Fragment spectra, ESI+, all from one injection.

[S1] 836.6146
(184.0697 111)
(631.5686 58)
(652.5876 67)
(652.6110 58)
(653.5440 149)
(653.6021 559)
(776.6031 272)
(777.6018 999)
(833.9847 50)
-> Likely the lipid PC 38:2 (C46H88NO8P, [M+Na]+). This ion alone may not settle the call. Confidence 0.79. RT = 460 s

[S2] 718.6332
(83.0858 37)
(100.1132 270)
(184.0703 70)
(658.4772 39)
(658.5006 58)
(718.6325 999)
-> Low-mass fragments fit 100.1132 C6H14N+, 83.0858 C6H11+. RT = 461 s

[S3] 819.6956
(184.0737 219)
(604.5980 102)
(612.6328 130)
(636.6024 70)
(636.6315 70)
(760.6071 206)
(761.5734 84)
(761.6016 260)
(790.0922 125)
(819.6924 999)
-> Tentative composition C46H96N2O7P+. RT = 464 s

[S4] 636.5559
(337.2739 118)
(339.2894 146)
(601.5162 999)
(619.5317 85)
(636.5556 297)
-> Tentative composition C39H74NO5+. This ion alone may not settle the call. RT = 465 s

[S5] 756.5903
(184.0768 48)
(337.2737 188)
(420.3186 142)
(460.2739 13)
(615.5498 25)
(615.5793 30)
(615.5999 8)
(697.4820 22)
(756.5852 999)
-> Tentative formulas, best first: C43H83NO7P+ (85% of fragment height). The first would be C43H82NO7P as [M+H]+. Under C43H83NO7P+: fragment formulas: 615.5498 C37H76O4P+, 337.2737 C21H37O3+, 184.0768 C12H10NO+. RT = 474 s

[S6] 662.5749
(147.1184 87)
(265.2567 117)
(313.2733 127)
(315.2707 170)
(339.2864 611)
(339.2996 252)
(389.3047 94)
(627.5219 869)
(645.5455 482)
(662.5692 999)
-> Tentative composition C41H76NO5+. RT = 476 s

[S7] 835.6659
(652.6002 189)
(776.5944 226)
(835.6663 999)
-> C47H93N2NaO6P+; most likely C47H93N2O6P as [M+Na]+. No structure assigned. Confidence 0.75. RT = 477 s.
Peak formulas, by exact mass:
  776.5944 = C44H84NNaO6P+ (loss of C3H9N)
  835.6663 = C47H93N2NaO6P+ (precursor)

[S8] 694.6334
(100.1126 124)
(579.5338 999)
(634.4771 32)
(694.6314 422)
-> Tentative composition C43H84NO5+. Confidence 0.70. RT = 479 s.
Peak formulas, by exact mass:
  100.1126 = C6H14N+
  579.5338 = C37H71O4+
  694.6314 = C43H84NO5+ (precursor)

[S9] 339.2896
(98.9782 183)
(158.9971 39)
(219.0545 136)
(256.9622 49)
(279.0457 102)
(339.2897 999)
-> Tentative composition C21H39O3+. RT = 483 s

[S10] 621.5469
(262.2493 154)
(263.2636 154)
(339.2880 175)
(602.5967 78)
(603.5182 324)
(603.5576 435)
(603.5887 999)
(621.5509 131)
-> Tentative composition C39H73O5+. This scan alone may not settle the call. Some main peaks are unassigned, so the spectrum may be mixed. RT = 484 s

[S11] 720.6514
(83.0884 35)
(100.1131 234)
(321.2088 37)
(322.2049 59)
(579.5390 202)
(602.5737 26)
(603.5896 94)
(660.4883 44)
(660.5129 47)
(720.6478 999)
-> Tentative composition C45H86NO5+. Confidence 0.78. RT = 485 s.
Peak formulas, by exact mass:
  100.1131 = C6H14N+
  579.5390 = C37H71O4+
  602.5737 = C36H76NO5+
  603.5896 = C44H75+
  720.6478 = C45H86NO5+ (precursor)
Ranked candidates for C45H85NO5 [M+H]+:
  CCCCCCCCC=CCCCCCCCC(=O)OCC(COCCN(CC)CC)OC(=O)CCCCCCCC=CCCCCCCCC (25%)
  something else (75%)

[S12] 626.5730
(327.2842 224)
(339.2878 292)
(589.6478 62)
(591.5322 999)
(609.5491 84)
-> Tentative formulas, best first: C38H76NO5+ (48% of fragment height). The first would be C38H72O5 as [M+NH4]+. Under C38H76NO5+: assigned ions: 609.5491 C38H73O5+, 591.5322 C38H71O4+. RT = 489 s

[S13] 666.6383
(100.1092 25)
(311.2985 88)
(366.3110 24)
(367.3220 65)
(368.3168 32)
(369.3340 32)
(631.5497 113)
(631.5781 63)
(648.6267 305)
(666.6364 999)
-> A weak lead: Cer 42:1;O3, C42H83NO4, [M+H]+. Confidence 0.62. RT = 489 s.
Peak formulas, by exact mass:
  367.3220 = C23H43O3+
  368.3168 = C22H42NO3+
  648.6267 = C42H82NO3+ (loss of H2O)
  666.6364 = C42H84NO4+ (precursor)

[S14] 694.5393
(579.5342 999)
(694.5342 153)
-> The ion is C37H77NO8P+. RT = 490 s

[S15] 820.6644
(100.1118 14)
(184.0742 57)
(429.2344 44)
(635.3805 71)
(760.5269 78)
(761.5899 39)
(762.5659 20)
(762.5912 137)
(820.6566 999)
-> Mass differences fit C3H9N to 761.5899. Low-mass fragments fit 100.1118 C6H14N+. RT = 490 s

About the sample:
Study design: Rats selectively bred for low (LCR) or high (HCR) running capacity were sampled at rest or after 10 minutes of exercise. Mitochondria isolated from gastrocnemius muscle were profiled by lipidomics-style LC-MS. The design compares exercise versus rest and the two lines.
Sample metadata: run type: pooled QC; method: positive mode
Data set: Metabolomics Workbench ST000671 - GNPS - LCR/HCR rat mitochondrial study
